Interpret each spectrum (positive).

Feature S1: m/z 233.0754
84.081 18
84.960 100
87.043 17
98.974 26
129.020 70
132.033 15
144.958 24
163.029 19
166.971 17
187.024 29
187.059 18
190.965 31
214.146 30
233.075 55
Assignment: No confident match or formula. It comes off at 90 s.

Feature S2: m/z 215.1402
86.096 12
95.083 7
101.102 7
110.060 10 C6H8NO+ loss of C4H11NO2
116.071 100 C5H10NO2+ loss of C5H9NO
143.003 6
146.063 6
153.064 6
154.029 7
156.123 7
160.042 6
190.996 6
195.113 6
199.135 6
Assignment: Likely formula C10H18N2O3 ([M+H]+, ion C10H19N2O3+). This scan alone may not settle the call. Confidence 0.75. It comes off at 90 s.
Structure candidates for C10H18N2O3 [M+H]+, most likely first: Valylproline, CC(C)C(N)C(=O)N1CCCC1C(=O)O, p=14%; none of these, p=86%

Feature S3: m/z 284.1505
77.040 6 C6H5+
95.084 11
112.077 6
121.066 98 C8H9O+ loss of C6H13NO4
125.105 7
127.073 6
146.081 12 C6H12NO3+ loss of C8H10O2
225.126 8
227.020 6
243.047 9
266.140 100 C14H20NO4+ loss of H2O
267.143 16
267.166 7
284.154 15 C14H22NO5+ (precursor)
Assignment: Best ion formula, uncertain: C14H22NO5+. Confidence 0.54. It comes off at 90 s.

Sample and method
Sample origin: Homo sapiens
Instrument: maXis
Clinical group: rotavirus vaccine non-responder
Extract: ethanol extraction
Material: stool
Recent antibiotic use: <1 month
Project: CMI - UVA Fecal Metabolomics 10.11.2018
